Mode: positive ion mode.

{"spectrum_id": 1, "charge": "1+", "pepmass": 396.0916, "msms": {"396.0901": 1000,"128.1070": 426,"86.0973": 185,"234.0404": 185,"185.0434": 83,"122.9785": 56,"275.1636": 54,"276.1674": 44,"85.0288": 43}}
Tentatively DIMBOA + O-Hex, COc1ccc2c(c1)OC(OC1OC(CO)C(O)C(O)C1O)C(=O)N2O or a related isomer (C15H19NO10, [M+Na]+). A better scan would help confirm this. (p = 0.60). tR 70 s.
Peak assignments: 396.0901 C15H19NNaO10+ precursor; 234.0404 C11H8NO5+; 128.1070 C7H14NO+; 86.0973 C5H12N+; 85.0288 C4H5O2+
Chance of each structure for C15H19NO10 [M+Na]+: DIMBOA + O-Hex, COc1ccc2c(c1)OC(OC1OC(CO)C(O)C(O)C1O)C(=O)N2O 0.60; other 0.40

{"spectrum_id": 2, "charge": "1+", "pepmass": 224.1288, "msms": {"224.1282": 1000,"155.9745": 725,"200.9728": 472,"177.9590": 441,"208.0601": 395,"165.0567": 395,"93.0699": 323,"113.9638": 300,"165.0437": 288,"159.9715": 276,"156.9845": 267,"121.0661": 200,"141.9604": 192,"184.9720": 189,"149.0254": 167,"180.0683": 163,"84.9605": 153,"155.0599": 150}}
Tentative composition C12H18NO3+. A better scan would help confirm this. Much of the strong signal is not assigned to this ion. tR 71 s.

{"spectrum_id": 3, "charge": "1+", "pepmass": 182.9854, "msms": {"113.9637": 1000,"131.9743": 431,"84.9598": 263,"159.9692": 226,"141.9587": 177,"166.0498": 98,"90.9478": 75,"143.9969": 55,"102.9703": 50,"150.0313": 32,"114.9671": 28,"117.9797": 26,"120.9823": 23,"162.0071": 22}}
Likely inorganic or metal-containing ion. (p = 0.80). tR 72 s.

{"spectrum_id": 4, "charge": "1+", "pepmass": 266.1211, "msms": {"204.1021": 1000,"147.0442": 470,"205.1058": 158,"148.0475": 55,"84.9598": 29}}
Likely formula C14H20NO2S ([M]+, ion C14H20NO2S+). (p = 0.87). tR 77 s.
Peak assignments: 204.1021 C12H14NO2+; 147.0442 C9H7O2+
Chance of each structure for C14H20NO2S [M]+: C[S+](C)CCCNC(=O)C=Cc1ccc(O)cc1 (in silico) 0.24; other 0.76

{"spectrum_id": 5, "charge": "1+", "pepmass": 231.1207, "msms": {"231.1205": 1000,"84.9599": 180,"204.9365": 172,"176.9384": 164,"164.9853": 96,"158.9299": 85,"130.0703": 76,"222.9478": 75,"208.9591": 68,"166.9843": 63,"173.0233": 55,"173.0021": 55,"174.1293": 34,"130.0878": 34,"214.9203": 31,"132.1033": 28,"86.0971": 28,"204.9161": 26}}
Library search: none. Formula: undetermined. By mass alone: 86.0971 C5H12N+. Possible markers: 86.0971 (leucine or isoleucine immonium). tR 77 s.

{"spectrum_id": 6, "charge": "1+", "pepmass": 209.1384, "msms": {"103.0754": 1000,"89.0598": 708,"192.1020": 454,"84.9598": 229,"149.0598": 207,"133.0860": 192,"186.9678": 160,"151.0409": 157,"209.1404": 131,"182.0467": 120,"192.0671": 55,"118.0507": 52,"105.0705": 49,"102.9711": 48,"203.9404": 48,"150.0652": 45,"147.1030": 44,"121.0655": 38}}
Tentatively COCCOCCOCCOCCO (C9H20O5, [M+H]+). Likely class: Organooxygen compounds. (p = 0.67). tR 78 s.
Peak assignments: 209.1404 C9H21O5+ precursor; 133.0860 C6H13O3+; 105.0705 C8H9+; 103.0754 C5H11O2+; 89.0598 C4H9O2+
Chance of each structure for C9H20O5 [M+H]+: COCCOCCOCCOCCO 0.67; other 0.33

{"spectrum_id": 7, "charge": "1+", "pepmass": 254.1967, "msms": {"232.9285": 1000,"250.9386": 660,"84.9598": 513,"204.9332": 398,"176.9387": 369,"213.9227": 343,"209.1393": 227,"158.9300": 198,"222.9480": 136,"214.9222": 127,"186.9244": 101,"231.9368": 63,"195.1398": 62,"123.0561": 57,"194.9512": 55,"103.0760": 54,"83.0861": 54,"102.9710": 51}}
Tentative composition C11H28NO5+. A better scan would help confirm this. Much of the strong signal is not assigned to this ion. tR 79 s.

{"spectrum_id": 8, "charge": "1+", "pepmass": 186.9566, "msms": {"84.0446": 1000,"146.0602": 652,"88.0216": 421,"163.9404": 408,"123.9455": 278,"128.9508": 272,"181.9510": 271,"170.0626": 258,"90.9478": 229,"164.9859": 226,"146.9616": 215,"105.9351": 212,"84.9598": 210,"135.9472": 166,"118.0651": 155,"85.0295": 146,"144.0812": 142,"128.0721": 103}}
Likely inorganic or metal-containing ion. (p = 0.80). tR 79 s.

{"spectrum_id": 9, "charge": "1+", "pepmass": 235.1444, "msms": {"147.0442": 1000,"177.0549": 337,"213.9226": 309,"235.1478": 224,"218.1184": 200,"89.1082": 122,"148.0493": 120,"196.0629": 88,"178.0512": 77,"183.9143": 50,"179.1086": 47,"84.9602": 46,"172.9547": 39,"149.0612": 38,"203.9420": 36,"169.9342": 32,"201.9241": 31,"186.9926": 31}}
Likely Coumaroyl putrescin, NCCCCNC(=O)C=Cc1ccc(O)cc1 (C13H18N2O2, [M+H]+). A better scan would help confirm this. (p = 0.81). tR 81 s.
Peak assignments: 218.1184 C13H16NO2+; 147.0442 C9H7O2+ coumaroyl acylium; 89.1082 C4H13N2+ (*NCCCCN)
Chance of each structure for C13H18N2O2 [M+H]+: Coumaroyl putrescin, NCCCCNC(=O)C=Cc1ccc(O)cc1 0.81; other 0.19

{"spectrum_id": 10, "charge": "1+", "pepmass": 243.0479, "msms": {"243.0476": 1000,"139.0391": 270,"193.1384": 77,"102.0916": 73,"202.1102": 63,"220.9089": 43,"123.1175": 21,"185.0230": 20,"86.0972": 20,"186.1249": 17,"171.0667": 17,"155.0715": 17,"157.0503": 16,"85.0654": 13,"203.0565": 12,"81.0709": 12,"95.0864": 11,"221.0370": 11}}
Likely formula C8H12O7 ([M+Na]+, ion C8H12NaO7+). This ion alone may not settle the call. (p = 0.70). tR 84 s.
Peak assignments: 243.0476 C8H12NaO7+ precursor; 203.0565 C8H11O6+; 157.0503 C7H9O4+; 139.0391 C7H7O3+; 85.0654 C5H9O+; 81.0709 C6H9+

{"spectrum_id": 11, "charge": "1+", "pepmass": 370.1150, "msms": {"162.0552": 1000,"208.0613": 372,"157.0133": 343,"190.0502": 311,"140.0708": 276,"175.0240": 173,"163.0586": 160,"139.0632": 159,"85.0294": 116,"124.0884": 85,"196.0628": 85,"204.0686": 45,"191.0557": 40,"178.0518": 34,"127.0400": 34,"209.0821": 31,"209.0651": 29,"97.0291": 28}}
Likely formula C16H19NO9 ([M+H]+, ion C16H20NO9+). (p = 0.75). tR 84 s.
Peak assignments: 208.0613 C10H10NO4+; 190.0502 C10H8NO3+; 175.0240 C6H7O6+; 162.0552 C9H8NO2+; 157.0133 C6H5O5+; 140.0708 C7H10NO2+; 139.0632 C7H9NO2+•; 85.0294 C4H5O2+

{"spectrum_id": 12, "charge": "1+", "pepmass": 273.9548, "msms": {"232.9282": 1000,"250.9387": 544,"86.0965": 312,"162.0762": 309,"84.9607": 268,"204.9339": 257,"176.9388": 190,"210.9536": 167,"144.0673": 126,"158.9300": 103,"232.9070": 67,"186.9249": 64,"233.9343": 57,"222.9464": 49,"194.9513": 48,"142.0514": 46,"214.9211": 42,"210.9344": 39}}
Likely inorganic or metal-containing ion. (p = 0.80). tR 84 s.

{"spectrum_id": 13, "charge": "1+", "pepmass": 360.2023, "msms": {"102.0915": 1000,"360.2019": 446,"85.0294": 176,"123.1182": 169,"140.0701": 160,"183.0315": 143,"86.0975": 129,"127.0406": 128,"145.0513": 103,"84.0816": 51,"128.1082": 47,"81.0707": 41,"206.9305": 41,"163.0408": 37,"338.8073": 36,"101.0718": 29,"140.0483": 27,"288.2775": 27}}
Tentative composition C17H30NO7+. A better scan would help confirm this. (p = 0.78). tR 85 s.
Peak assignments: 360.2019 C17H30NO7+ precursor; 145.0513 C9H7NO+•; 140.0701 C7H10NO2+; 102.0915 C5H12NO+; 86.0975 C5H12N+; 85.0294 C4H5O2+; 84.0816 C5H10N+; 81.0707 C6H9+

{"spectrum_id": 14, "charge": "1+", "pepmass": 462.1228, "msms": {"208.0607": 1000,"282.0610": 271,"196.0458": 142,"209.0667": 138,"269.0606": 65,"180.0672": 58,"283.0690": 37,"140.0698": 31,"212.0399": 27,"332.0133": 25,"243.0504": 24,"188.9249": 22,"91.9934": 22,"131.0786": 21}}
Tentative composition C18H24NO13+. (p = 0.57). tR 87 s.
Peak assignments: 282.0610 C12H12NO7+; 208.0607 C10H10NO4+; 196.0458 C5H10NO7+

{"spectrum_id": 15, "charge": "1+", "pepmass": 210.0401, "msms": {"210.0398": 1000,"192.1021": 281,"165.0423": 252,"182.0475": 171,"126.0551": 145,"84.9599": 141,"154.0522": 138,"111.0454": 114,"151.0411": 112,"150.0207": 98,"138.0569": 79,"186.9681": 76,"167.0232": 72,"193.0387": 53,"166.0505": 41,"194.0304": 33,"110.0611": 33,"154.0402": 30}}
Ion formula C9H8NO5+; adduct and structure open. A better scan would help confirm this. tR 87 s.

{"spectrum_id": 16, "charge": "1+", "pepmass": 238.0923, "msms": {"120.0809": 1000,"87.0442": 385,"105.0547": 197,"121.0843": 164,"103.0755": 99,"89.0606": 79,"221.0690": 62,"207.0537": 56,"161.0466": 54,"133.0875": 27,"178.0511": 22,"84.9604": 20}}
Likely formula C8H12O7 ([M+NH4]+, ion C8H16NO7+). tR 88 s.

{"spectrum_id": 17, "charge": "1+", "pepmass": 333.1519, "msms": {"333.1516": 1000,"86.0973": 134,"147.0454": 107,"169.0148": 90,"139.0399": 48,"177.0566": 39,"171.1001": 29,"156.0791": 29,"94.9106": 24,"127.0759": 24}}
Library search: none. Formula: undetermined. Precursor loses C6H10O5 to 171.1001. By mass alone: 139.0399 C7H7O3+, 127.0759 C7H11O2+, 86.0973 C5H12N+. Possible markers: 86.0973 (leucine or isoleucine immonium). tR 88 s.

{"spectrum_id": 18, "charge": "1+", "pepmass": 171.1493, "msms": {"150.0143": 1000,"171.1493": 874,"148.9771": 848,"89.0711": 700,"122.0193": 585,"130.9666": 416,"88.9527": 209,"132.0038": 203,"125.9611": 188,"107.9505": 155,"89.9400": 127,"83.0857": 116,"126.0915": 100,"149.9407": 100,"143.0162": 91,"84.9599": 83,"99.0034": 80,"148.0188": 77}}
Tentative composition C9H19N2O+. May be an in-source fragment. Much of the strong signal is not assigned to this ion. tR 90 s.

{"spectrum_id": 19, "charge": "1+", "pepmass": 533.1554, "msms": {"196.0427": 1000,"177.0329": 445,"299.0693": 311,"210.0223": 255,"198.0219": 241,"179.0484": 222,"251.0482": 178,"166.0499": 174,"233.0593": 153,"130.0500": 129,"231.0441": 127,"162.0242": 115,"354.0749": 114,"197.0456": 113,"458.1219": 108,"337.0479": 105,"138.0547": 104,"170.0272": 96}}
Likely formula C20H28N4O11S ([M+H]+, ion C20H29N4O11S+). Likely class: Carboxylic acids and derivatives. (p = 0.81). tR 90 s.
Peak assignments: 458.1219 C18H24N3O9S+; 354.0749 C14H16N3O6S+; 299.0693 C12H15N2O5S+; 210.0223 C9H8NO3S+; 198.0219 C8H8NO3S+; 196.0427 C9H10NO2S+; 170.0272 C7H8NO2S+; 166.0499 C8H8NO3+; 162.0242 C8H6N2S+•; 138.0547 C7H8NO2+; 130.0500 C5H8NO3+

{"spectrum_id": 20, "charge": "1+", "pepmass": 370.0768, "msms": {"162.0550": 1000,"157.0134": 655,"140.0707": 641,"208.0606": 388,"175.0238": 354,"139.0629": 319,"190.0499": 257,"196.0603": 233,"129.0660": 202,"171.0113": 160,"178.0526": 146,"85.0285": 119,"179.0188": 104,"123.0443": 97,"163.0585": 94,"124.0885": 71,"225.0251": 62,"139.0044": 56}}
Tentative composition C15H16NO10+. A better scan would help confirm this. (p = 0.85). tR 90 s.
Peak assignments: 225.0251 C6H9O9+; 208.0606 C10H10NO4+; 196.0603 C9H10NO4+; 190.0499 C10H8NO3+; 179.0188 C5H7O7+; 175.0238 C6H7O6+; 162.0550 C9H8NO2+; 157.0134 C6H5O5+; 140.0707 C7H10NO2+; 139.0629 C7H9NO2+•; 123.0443 C7H7O2+; 85.0285 C4H5O2+

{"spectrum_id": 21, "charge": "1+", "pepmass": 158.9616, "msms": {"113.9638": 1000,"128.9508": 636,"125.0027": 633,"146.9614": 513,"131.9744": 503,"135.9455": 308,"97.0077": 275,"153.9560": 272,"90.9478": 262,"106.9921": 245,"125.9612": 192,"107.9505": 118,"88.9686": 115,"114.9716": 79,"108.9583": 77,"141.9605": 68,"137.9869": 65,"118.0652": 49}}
Likely inorganic or metal-containing ion. (p = 0.80). tR 91 s.

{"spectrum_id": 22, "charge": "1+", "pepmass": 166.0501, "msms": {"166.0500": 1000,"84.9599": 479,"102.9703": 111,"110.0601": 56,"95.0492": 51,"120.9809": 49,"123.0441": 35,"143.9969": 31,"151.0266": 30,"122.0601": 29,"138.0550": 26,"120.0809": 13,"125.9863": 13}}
Reads as calcium adduct ion (CaC2H12N3O3+). (p = 0.59). tR 92 s.

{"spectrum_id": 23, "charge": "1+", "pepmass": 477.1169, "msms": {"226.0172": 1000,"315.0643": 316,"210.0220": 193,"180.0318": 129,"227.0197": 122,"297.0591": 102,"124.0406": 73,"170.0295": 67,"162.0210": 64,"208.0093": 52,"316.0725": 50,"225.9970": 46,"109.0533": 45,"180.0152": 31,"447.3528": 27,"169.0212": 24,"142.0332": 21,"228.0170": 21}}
Likely formula C18H24N2O11S ([M+H]+, ion C18H25N2O11S+). (p = 0.74). tR 94 s.
Peak assignments: 315.0643 C12H15N2O6S+; 226.0172 C9H8NO4S+; 210.0220 C9H8NO3S+; 208.0093 C5H6NO8+; 170.0295 C3H8NO7+

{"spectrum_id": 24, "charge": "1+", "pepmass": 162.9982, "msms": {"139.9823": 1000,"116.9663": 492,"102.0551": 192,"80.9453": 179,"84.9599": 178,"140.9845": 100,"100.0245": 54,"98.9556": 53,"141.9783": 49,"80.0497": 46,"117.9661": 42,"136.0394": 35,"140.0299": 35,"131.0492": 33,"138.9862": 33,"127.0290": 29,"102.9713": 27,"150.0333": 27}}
Likely inorganic or metal-containing ion. (p = 0.80). tR 94 s.

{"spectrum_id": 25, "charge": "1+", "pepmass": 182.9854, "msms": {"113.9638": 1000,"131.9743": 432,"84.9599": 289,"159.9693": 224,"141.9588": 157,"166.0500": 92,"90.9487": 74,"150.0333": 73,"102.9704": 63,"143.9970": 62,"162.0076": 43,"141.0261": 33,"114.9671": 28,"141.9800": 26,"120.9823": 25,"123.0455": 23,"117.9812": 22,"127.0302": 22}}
Likely inorganic or metal-containing ion. (p = 0.80). tR 96 s.

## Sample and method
Species: Zea mays with Bacillus subtilis
Instrument: Q-Exactive
Preparation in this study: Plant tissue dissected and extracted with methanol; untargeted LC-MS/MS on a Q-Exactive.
Extract: methanol
Material: corn plant tissue
Treatment: Bacillus subtilis inoculation
Dataset: Corn-Bacillus Interaction V
Tags: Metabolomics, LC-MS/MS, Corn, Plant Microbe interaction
